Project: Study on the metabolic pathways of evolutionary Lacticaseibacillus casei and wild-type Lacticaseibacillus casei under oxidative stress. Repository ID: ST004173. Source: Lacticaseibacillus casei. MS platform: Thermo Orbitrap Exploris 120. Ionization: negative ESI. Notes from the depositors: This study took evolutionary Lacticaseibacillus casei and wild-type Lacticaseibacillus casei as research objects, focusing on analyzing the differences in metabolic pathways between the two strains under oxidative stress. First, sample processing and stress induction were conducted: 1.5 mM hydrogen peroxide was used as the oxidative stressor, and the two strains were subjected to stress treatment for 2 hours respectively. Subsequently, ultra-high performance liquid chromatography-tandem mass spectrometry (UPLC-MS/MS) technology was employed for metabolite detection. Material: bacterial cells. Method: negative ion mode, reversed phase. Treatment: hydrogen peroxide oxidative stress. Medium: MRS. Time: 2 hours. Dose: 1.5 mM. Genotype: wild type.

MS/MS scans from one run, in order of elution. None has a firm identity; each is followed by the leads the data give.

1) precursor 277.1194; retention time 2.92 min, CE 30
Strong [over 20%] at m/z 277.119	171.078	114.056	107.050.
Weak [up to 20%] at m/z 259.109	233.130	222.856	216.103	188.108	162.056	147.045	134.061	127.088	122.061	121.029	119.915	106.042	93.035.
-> [M-H]- of C14H18N2O4; probably tyrosyl-proline, NC(Cc1ccc(O)cc1)C(=O)N1CCCC1C(=O)O or a near isomer. Class: Carboxylic acids and derivatives.
Candidates for C14H18N2O4 [M-H]-, with the chance of each: 89% tyrosyl-proline, NC(Cc1ccc(O)cc1)C(=O)N1CCCC1C(=O)O | 11% not listed
Fragment ions: m/z 107.050 C7H7O- | m/z 114.056 C5H8NO2- | m/z 162.056 C9H8NO2- | m/z 171.078 C7H11N2O3- | m/z 216.103 C13H14NO2- loss of CH3NO2 | m/z 233.130 C13H17N2O2- loss of CO2 | m/z 277.119 C14H17N2O4- precursor

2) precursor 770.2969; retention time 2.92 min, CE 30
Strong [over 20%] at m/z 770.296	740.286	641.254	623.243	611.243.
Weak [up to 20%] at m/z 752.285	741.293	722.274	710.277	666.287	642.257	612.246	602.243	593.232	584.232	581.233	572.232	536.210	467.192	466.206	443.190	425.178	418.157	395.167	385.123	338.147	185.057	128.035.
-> Ion formula probably C30H44N9O15-.
Fragment ions: m/z 128.035 C5H6NO3- | m/z 185.057 C7H9N2O4- | m/z 338.147 C14H20N5O5- | m/z 443.190 C17H27N6O8- | m/z 466.206 C19H28N7O7- | m/z 467.192 C23H31O10- | m/z 602.243 C23H36N7O12- | m/z 641.254 C25H37N8O12- | m/z 722.274 C29H40N9O13- loss of CH4O2 | m/z 740.286 C29H42N9O14- loss of CH2O | m/z 752.285 C30H42N9O14- loss of H2O | m/z 770.296 C30H44N9O15- precursor

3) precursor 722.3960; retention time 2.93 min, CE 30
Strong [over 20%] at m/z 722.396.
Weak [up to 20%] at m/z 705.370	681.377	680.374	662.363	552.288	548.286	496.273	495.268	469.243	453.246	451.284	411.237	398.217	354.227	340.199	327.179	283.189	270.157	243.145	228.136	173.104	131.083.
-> Ion C31H52N11O9-, likely [M-H]- of C31H53N11O9; structure open. Class: Polypeptides.
Fragment ions: m/z 131.083 C5H11N2O2- | m/z 173.104 C6H13N4O2- | m/z 228.136 C10H18N3O3- | m/z 243.145 C10H19N4O3- | m/z 270.157 C11H20N5O3- | m/z 283.189 C12H23N6O2- | m/z 340.199 C15H26N5O4- | m/z 451.284 C25H35N6O2- | m/z 453.246 C20H33N6O6- | m/z 469.243 C21H29N10O3- | m/z 495.268 C21H35N8O6- | m/z 680.374 C30H50N9O9- loss of CH2N2 | m/z 705.370 C31H49N10O9- loss of NH3 | m/z 722.396 C31H52N11O9- precursor

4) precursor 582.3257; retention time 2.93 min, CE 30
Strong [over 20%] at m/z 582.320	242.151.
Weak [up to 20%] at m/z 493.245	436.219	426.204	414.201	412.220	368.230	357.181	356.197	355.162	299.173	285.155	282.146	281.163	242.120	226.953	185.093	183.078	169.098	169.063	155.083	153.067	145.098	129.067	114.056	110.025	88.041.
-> Small ions: 155.083 C7H11N2O2-, 153.067 C7H9N2O2-, 145.098 C6H13N2O2-, 129.067 C5H9N2O2-, 114.056 C5H8NO2-, 110.025 C5H4NO2-, 88.041 C3H6NO2-. No confident formula. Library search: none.

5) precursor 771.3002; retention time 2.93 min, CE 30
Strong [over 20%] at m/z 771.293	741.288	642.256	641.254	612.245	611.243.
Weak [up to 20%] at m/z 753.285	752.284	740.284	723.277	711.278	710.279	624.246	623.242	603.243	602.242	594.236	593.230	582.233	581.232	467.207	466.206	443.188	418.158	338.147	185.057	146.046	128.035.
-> Losses from the precursor: CH2O to 741.288, C2H4O2 to 711.278, C5H7NO3 to 642.256. Small ions: 146.046 C5H8NO4-, 128.035 C5H6NO3-. No confident formula. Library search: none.

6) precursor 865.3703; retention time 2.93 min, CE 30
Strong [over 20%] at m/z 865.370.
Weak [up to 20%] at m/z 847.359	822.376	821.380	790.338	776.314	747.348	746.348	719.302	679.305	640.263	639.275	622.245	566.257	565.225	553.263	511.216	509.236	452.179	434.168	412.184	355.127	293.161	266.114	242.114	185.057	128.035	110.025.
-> Losses from the precursor: H2O to 847.359, CO2 to 821.380, C2H5NO2 to 790.338. Small ions: 128.035 C5H6NO3-, 110.025 C5H4NO2-. No confident formula. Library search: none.

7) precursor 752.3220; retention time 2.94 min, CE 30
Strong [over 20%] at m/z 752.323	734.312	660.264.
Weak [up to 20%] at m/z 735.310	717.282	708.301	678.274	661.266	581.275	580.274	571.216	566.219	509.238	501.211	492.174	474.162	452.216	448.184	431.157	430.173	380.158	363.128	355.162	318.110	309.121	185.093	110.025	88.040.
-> Ion formula probably C31H46N9O13-.
Fragment ions: m/z 110.025 C5H4NO2- | m/z 185.093 C8H13N2O3- | m/z 355.162 C15H23N4O6- | m/z 431.157 C20H23N4O7- | m/z 660.264 C29H38N7O11- loss of C2H8N2O2 | m/z 678.274 C29H40N7O12- loss of C2H6N2O | m/z 734.312 C31H44N9O12- loss of H2O | m/z 752.323 C31H46N9O13- precursor

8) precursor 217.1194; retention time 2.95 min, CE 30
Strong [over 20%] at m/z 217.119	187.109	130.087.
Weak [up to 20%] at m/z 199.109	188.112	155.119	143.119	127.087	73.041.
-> [M-H]- of C9H18N2O4; probably Serylleucine, CC(C)CC(NC(=O)C(N)CO)C(=O)O or a near isomer. Class: Carboxylic acids and derivatives.
Candidates for C9H18N2O4 [M-H]-, with the chance of each: 39% Serylleucine, CC(C)CC(NC(=O)C(N)CO)C(=O)O | 12% Ser-Ile, CCC(C)C(NC(=O)C(N)CO)C(=O)O | 49% not listed
Fragment ions: m/z 130.087 C6H12NO2- loss of C3H5NO2 | m/z 143.119 C7H15N2O- loss of C2H2O3 | m/z 187.109 C8H15N2O3- loss of CH2O | m/z 217.119 C9H17N2O4- precursor

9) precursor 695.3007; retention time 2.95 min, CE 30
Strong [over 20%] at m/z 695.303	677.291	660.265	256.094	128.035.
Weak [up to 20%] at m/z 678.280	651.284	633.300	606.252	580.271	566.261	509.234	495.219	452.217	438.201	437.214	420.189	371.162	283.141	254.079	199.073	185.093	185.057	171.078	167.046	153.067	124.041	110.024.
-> Ion formula probably C29H43N8O12-. This ion alone may not settle the call.
Fragment ions: m/z 110.024 C5H4NO2- | m/z 124.041 C6H6NO2- | m/z 128.035 C5H6NO3- | m/z 153.067 C7H9N2O2- | m/z 167.046 C7H7N2O3- | m/z 171.078 C7H11N2O3- | m/z 185.057 C7H9N2O4- | m/z 185.093 C8H13N2O3- | m/z 256.094 C10H14N3O5- | m/z 283.141 C12H19N4O4- | m/z 420.189 C19H26N5O6- | m/z 495.219 C20H35N2O12- | m/z 509.234 C21H37N2O12- | m/z 606.252 C26H36N7O10- loss of C3H7NO2 | m/z 633.300 C28H41N8O9- loss of CH2O3 | m/z 660.265 C29H38N7O11- loss of H2O + NH3 | m/z 677.291 C29H41N8O11- loss of H2O | m/z 695.303 C29H43N8O12- precursor

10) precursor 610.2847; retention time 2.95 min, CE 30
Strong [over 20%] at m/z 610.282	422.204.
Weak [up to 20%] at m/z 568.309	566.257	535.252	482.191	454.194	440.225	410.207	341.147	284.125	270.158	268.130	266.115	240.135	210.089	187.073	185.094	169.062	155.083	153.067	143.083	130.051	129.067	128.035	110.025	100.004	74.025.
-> Ion C26H40N7O10-, likely [M-H]- of C26H41N7O10; structure open.
Fragment ions: m/z 74.025 C2H4NO2- | m/z 100.004 C3H2NO3- | m/z 110.025 C5H4NO2- | m/z 128.035 C5H6NO3- | m/z 129.067 C5H9N2O2- | m/z 130.051 C5H8NO3- | m/z 143.083 C6H11N2O2- | m/z 153.067 C7H9N2O2- | m/z 155.083 C7H11N2O2- | m/z 169.062 C7H9N2O3- | m/z 185.094 C8H13N2O3- | m/z 187.073 C7H11N2O4- | m/z 210.089 C9H12N3O3- | m/z 240.135 C11H18N3O3- | m/z 266.115 C12H16N3O4- | m/z 268.130 C12H18N3O4- | m/z 270.158 C11H20N5O3- | m/z 284.125 C12H18N3O5- | m/z 341.147 C14H21N4O6- | m/z 454.194 C19H28N5O8- | m/z 535.252 C24H35N6O8- loss of C2H5NO2 | m/z 566.257 C24H36N7O9- loss of C2H4O | m/z 610.282 C26H40N7O10- precursor

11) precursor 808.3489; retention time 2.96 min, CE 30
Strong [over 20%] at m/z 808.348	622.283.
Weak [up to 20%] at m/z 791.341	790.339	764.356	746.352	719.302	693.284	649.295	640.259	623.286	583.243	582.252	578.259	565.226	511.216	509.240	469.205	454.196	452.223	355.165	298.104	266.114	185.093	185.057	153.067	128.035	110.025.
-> Losses from the precursor: H2O to 790.339. Small ions: 128.035 C5H6NO3-, 110.025 C5H4NO2-. No confident formula. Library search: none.

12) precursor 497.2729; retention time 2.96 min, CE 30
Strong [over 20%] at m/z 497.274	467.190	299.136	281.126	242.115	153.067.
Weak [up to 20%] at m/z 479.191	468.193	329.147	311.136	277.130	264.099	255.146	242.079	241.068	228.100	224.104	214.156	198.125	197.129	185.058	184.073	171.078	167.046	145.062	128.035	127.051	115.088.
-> Ion C22H37N6O7-, likely [M-H]- of C22H38N6O7; structure open. The spectrum may be mixed.
Fragment ions: m/z 115.088 C5H11N2O- | m/z 127.051 C5H7N2O2- | m/z 128.035 C5H6NO3- | m/z 145.062 C5H9N2O3- | m/z 153.067 C7H9N2O2- | m/z 167.046 C7H7N2O3- | m/z 171.078 C7H11N2O3- | m/z 184.073 C7H10N3O3- | m/z 197.129 C10H17N2O2- | m/z 198.125 C9H16N3O2- | m/z 214.156 C10H20N3O2- | m/z 224.104 C10H14N3O3- | m/z 228.100 C9H14N3O4- | m/z 241.068 C7H9N6O4- | m/z 242.115 C10H16N3O4- | m/z 255.146 C11H19N4O3- | m/z 264.099 C12H14N3O4- | m/z 281.126 C12H17N4O4- | m/z 299.136 C12H19N4O5- | m/z 329.147 C13H21N4O6- | m/z 497.274 C22H37N6O7- precursor

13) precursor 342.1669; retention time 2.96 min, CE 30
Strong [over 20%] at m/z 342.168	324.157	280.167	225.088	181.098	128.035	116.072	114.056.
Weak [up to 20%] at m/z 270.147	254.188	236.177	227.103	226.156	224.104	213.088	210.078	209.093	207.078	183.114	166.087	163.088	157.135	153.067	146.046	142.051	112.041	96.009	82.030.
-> [M-H]- of C15H25N3O6; probably Pro-Glu-Val, CC(C)C(NC(=O)C(CCC(=O)O)NC(=O)C1CCCN1)C(=O)O or a near isomer. Class: Carboxylic acids and derivatives.
Candidates for C15H25N3O6 [M-H]-, with the chance of each: 74% Pro-Glu-Val, CC(C)C(NC(=O)C(CCC(=O)O)NC(=O)C1CCCN1)C(=O)O | 26% not listed
Fragment ions: m/z 114.056 C5H8NO2- | m/z 116.072 C5H10NO2- | m/z 128.035 C5H6NO3- | m/z 142.051 C6H8NO3- | m/z 146.046 C5H8NO4- | m/z 166.087 C9H12NO2- | m/z 181.098 C9H13N2O2- | m/z 183.114 C9H15N2O2- | m/z 209.093 C10H13N2O3- | m/z 224.104 C10H14N3O3- | m/z 225.088 C10H13N2O4- | m/z 227.103 C10H15N2O4- | m/z 254.188 C13H24N3O2- loss of C2O4 | m/z 280.167 C14H22N3O3- loss of CH2O3 | m/z 324.157 C15H22N3O5- loss of H2O | m/z 342.168 C15H24N3O6- precursor

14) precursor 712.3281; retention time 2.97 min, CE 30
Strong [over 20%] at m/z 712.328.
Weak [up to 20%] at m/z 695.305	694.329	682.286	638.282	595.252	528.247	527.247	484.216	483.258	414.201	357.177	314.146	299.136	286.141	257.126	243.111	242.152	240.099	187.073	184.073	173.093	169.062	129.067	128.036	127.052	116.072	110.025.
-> Ion C29H46N9O12-, likely [M-H]- of C29H47N9O12; structure open.
Fragment ions: m/z 110.025 C5H4NO2- | m/z 116.072 C5H10NO2- | m/z 127.052 C5H7N2O2- | m/z 128.036 C5H6NO3- | m/z 129.067 C5H9N2O2- | m/z 169.062 C7H9N2O3- | m/z 173.093 C7H13N2O3- | m/z 184.073 C7H10N3O3- | m/z 240.099 C10H14N3O4- | m/z 243.111 C10H11N8- | m/z 286.141 C12H20N3O5- | m/z 299.136 C12H19N4O5- | m/z 357.177 C14H29O10- | m/z 414.201 C18H24N9O3- | m/z 483.258 C21H35N6O7- | m/z 527.247 C22H35N6O9- | m/z 528.247 C26H34N5O7- | m/z 712.328 C29H46N9O12- precursor

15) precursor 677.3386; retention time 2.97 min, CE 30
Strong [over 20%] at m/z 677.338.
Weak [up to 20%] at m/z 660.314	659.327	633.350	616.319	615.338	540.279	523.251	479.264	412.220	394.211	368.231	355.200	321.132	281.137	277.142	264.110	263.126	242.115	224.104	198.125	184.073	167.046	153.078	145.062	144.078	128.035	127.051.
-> Tentatively CC(C)CC(NC(=O)CNC(=O)C(CCC(N)=O)NC(=O)C(N)Cc1cnc[nH]1)C(=O)N1CCCC1C(=O)NC(CCC(N)=O)C(=O)O or a related isomer (C29H46N10O9, [M-H]-). Class: Polypeptides.
Candidates for C29H46N10O9 [M-H]-, with the chance of each: 32% CC(C)CC(NC(=O)CNC(=O)C(CCC(N)=O)NC(=O)C(N)Cc1cnc[nH]1)C(=O)N1CCCC1C(=O)NC(CCC(N)=O)C(=O)O | 5% CCC(C)C(NC(=O)CNC(=O)C(CCC(N)=O)NC(=O)C(N)Cc1cnc[nH]1)C(=O)N1CCCC1C(=O)NC(CCC(N)=O)C(=O)O (in silico) | 63% not listed
Fragment ions: m/z 127.051 C5H7N2O2- | m/z 128.035 C5H6NO3- | m/z 145.062 C5H9N2O3- | m/z 153.078 C6H9N4O- | m/z 167.046 C7H7N2O3- | m/z 184.073 C7H10N3O3- | m/z 198.125 C9H16N3O2- | m/z 224.104 C10H14N3O3- | m/z 242.115 C10H16N3O4- | m/z 264.110 C11H14N5O3- | m/z 277.142 C12H17N6O2- | m/z 281.137 C11H17N6O3- | m/z 321.132 C13H17N6O4- | m/z 412.220 C18H30N5O6- | m/z 540.279 C23H38N7O8- | m/z 615.338 C28H43N10O6- loss of CH2O3 | m/z 659.327 C29H43N10O8- loss of H2O | m/z 677.338 C29H45N10O9- precursor

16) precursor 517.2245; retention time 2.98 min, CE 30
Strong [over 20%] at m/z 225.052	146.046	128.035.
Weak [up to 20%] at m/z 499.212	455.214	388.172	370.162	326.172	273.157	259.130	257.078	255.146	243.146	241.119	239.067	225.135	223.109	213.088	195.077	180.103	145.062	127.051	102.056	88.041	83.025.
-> Ion C20H33N6O10-, likely [M-H]- of C20H34N6O10; structure open. This scan alone may not settle the call.
Fragment ions: m/z 128.035 C5H6NO3- | m/z 146.046 C5H8NO4- | m/z 213.088 C9H13N2O4- | m/z 225.052 C9H9N2O5- | m/z 239.067 C10H11N2O5- | m/z 241.119 C11H17N2O4- | m/z 243.146 C10H19N4O3- | m/z 257.078 C10H13N2O6- | m/z 259.130 C11H19N2O5- | m/z 273.157 C11H21N4O4- | m/z 370.162 C16H24N3O7- | m/z 388.172 C16H26N3O8-

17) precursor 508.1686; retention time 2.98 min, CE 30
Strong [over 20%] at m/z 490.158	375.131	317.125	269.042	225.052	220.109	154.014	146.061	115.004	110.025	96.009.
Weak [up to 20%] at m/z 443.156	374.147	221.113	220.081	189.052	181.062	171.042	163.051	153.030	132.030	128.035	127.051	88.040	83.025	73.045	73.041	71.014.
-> [M-H]- of C21H27N5O10; probably NCC(=O)NC(Cc1ccccc1)C(=O)NC(CC(=O)O)C(=O)NCC(=O)NC(CC(=O)O)C(=O)O or a near isomer. Class: Polypeptides.
Candidates for C21H27N5O10 [M-H]-, with the chance of each: 71% NCC(=O)NC(Cc1ccccc1)C(=O)NC(CC(=O)O)C(=O)NCC(=O)NC(CC(=O)O)C(=O)O | 29% not listed
Fragment ions: m/z 71.014 C3H3O2- | m/z 73.041 C2H5N2O- | m/z 96.009 C4H2NO2- | m/z 110.025 C5H4NO2- | m/z 115.004 C4H3O4- | m/z 127.051 C5H7N2O2- | m/z 128.035 C5H6NO3- | m/z 132.030 C4H6NO4- | m/z 146.061 C9H8NO- | m/z 153.030 C6H5N2O3- | m/z 154.014 C6H4NO4- | m/z 163.051 C8H7N2O2- | m/z 171.042 C6H7N2O4- | m/z 181.062 C8H9N2O3- | m/z 189.052 C6H9N2O5- | m/z 220.109 C11H14N3O2- | m/z 225.052 C9H9N2O5- | m/z 269.042 C10H9N2O7- | m/z 317.125 C15H17N4O4- | m/z 374.147 C17H20N5O5- | m/z 375.131 C17H19N4O6- | m/z 490.158 C21H24N5O9- loss of H2O

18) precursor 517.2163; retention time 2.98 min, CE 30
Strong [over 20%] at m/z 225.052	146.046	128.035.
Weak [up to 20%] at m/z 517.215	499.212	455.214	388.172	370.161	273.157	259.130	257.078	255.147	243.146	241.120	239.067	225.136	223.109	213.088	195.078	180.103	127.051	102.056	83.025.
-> Ion formula probably C21H33N4O11-.
Fragment ions: m/z 128.035 C5H6NO3- | m/z 146.046 C5H8NO4- | m/z 213.088 C9H13N2O4- | m/z 225.052 C9H9N2O5- | m/z 239.067 C10H11N2O5- | m/z 241.120 C11H17N2O4- | m/z 243.146 C10H19N4O3- | m/z 257.078 C10H13N2O6- | m/z 259.130 C11H19N2O5- | m/z 273.157 C11H21N4O4- | m/z 370.161 C16H24N3O7- | m/z 388.172 C16H26N3O8- | m/z 517.215 C21H33N4O11- precursor

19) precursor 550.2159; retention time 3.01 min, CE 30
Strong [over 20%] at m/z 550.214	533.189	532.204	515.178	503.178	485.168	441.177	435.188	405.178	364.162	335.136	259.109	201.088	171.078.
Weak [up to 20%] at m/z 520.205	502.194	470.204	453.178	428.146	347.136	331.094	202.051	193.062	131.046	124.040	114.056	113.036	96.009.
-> Tentatively CC(NC(=O)C(N)CC(=O)O)C(=O)NC(Cc1ccc(O)cc1)C(=O)N1CCCC1C(=O)NC(CO)C(=O)O or a related isomer (C24H33N5O10, [M-H]-).
Candidates for C24H33N5O10 [M-H]-, with the chance of each: 36% CC(NC(=O)C(N)CC(=O)O)C(=O)NC(Cc1ccc(O)cc1)C(=O)N1CCCC1C(=O)NC(CO)C(=O)O | 64% not listed
Fragment ions: m/z 96.009 C4H2NO2- | m/z 113.036 C4H5N2O2- | m/z 114.056 C5H8NO2- | m/z 124.040 C6H6NO2- | m/z 131.046 C4H7N2O3- | m/z 171.078 C7H11N2O3- | m/z 193.062 C9H9N2O3- | m/z 201.088 C8H13N2O4- | m/z 202.051 C11H8NO3- | m/z 259.109 C14H15N2O3- | m/z 331.094 C16H15N2O6- | m/z 335.136 C15H19N4O5- | m/z 347.136 C16H19N4O5- | m/z 405.178 C19H25N4O6- | m/z 428.146 C21H22N3O7- | m/z 435.188 C20H27N4O7- | m/z 485.168 C23H25N4O8- loss of CH7NO2 | m/z 502.194 C23H28N5O8- loss of CH4O2 | m/z 503.178 C23H27N4O9- loss of CH5NO | m/z 515.178 C24H27N4O9- loss of H2O + NH3 | m/z 520.205 C23H30N5O9- loss of CH2O | m/z 532.204 C24H30N5O9- loss of H2O | m/z 533.189 C24H29N4O10- loss of NH3 | m/z 550.214 C24H32N5O10- precursor
